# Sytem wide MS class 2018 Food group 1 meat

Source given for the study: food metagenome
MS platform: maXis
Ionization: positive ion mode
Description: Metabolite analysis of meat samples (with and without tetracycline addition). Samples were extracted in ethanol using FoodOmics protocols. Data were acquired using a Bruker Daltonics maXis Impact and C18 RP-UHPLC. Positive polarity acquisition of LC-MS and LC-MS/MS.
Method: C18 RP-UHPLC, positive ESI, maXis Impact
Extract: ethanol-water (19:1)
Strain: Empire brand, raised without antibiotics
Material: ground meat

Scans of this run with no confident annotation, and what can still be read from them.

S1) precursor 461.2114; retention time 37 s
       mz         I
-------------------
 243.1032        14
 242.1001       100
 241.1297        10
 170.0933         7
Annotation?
[2M+Na]+ of C9H17NO5; a weak lead is pantothenic acid, CC(C)(CO)C(O)C(=O)NCCC(=O)O or something close to it. This ion alone may not settle the call.

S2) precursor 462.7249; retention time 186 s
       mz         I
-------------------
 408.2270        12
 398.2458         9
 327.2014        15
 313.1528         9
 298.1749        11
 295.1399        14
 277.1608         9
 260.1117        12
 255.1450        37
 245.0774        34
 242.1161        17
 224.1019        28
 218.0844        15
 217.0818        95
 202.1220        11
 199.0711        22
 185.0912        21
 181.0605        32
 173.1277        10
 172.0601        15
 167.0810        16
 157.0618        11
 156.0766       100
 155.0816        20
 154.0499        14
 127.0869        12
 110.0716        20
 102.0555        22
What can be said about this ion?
Small ions: 156.0766 C6H10N3O2+, 155.0816 C7H11N2O2+, 154.0499 C7H8NO3+, 110.0716 C5H8N3+, 102.0555 C4H8NO2+. Possible markers: 110.0716 (histidine immonium). No confident formula. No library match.

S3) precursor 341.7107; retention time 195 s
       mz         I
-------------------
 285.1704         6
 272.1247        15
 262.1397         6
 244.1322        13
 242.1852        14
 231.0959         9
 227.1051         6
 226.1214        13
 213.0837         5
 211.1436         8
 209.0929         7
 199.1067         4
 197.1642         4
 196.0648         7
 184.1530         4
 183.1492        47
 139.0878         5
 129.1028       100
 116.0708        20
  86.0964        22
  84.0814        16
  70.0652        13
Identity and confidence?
Small ions: 129.1028 C6H13N2O+, 116.0708 C5H10NO2+, 86.0964 C5H12N+, 84.0814 C5H10N+, 70.0652 C4H8N+. Possible markers: 86.0964 (leucine or isoleucine immonium), 84.0814 (lysine or pipecolate immonium). No confident formula. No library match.

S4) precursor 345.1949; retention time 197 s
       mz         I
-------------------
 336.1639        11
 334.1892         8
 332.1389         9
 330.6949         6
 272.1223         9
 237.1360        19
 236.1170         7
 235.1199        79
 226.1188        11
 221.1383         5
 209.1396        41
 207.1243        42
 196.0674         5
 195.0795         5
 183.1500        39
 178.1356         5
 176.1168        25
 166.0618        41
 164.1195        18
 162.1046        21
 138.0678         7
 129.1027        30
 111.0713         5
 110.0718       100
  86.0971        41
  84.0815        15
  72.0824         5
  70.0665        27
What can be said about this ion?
Small ions: 129.1027 C6H13N2O+, 110.0718 C5H8N3+, 86.0971 C5H12N+. Possible markers: 110.0718 (histidine immonium), 86.0971 (leucine or isoleucine immonium). No confident formula. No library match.

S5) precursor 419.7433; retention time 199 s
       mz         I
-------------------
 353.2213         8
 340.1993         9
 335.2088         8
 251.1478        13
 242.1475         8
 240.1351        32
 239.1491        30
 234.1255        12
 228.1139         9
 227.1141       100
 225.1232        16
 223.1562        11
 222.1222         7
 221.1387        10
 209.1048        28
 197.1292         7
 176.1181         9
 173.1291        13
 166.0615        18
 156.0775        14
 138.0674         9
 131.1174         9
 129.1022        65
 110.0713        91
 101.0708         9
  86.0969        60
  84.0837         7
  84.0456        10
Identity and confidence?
Small ions: 173.1291 C8H17N2O2+, 129.1022 C6H13N2O+, 110.0713 C5H8N3+, 101.0708 C4H9N2O+, 86.0969 C5H12N+. Possible markers: 110.0713 (histidine immonium), 86.0969 (leucine or isoleucine immonium). No confident formula. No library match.

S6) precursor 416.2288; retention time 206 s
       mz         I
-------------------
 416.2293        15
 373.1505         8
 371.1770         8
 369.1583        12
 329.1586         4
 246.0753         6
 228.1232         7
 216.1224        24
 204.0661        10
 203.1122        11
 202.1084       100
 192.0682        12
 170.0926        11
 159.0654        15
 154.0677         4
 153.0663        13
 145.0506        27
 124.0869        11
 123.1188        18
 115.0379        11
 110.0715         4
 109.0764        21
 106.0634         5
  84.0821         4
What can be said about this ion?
Likely formula C20H33NO8 ([M+H]+, ion C20H34NO8+). This scan alone may not settle the call.
Candidates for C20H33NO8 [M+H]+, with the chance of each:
- COC(=O)CCC(=O)OCCN1C(C)(C)CC(OC(=O)CCC(=O)O)CC1(C)C (in silico), p=0.16
- none of these, p=0.84

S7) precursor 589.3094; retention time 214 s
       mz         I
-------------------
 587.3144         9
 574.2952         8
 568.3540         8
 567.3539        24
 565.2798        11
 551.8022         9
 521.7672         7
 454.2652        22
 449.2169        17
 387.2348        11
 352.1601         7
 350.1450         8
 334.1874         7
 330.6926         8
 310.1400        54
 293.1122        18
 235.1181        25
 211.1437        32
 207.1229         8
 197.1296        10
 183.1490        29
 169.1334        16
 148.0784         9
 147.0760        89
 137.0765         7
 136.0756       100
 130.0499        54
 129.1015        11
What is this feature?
Small ions: 169.1334 C9H17N2O+, 147.0760 C5H11N2O3+, 136.0756 C8H10NO+, 130.0499 C5H8NO3+. Possible markers: 136.0756 (tyrosine immonium). No confident formula. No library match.

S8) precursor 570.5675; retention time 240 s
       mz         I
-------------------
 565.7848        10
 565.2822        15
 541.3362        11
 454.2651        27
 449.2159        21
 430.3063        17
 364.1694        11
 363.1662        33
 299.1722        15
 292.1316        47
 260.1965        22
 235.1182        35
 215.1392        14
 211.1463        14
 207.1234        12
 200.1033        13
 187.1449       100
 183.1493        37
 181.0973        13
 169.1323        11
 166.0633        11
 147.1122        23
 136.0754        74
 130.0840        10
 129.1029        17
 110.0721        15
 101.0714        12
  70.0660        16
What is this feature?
Small ions: 129.1029 C6H13N2O+, 101.0714 C4H9N2O+. No confident formula. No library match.

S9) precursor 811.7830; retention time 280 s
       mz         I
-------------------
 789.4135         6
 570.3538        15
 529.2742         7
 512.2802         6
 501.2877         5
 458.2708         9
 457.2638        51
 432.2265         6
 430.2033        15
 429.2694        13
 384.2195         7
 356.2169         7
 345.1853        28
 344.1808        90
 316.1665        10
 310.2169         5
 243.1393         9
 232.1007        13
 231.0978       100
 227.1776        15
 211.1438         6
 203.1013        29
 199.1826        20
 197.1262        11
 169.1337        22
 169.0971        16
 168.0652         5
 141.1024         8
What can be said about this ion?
Small ions: 169.1337 C9H17N2O+, 169.0971 C8H13N2O2+, 141.1024 C7H13N2O+. No confident formula. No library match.

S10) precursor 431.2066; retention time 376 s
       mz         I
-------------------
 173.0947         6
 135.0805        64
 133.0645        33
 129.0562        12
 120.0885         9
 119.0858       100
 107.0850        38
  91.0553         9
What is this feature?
Best ion formula, uncertain: C24H31O7+.
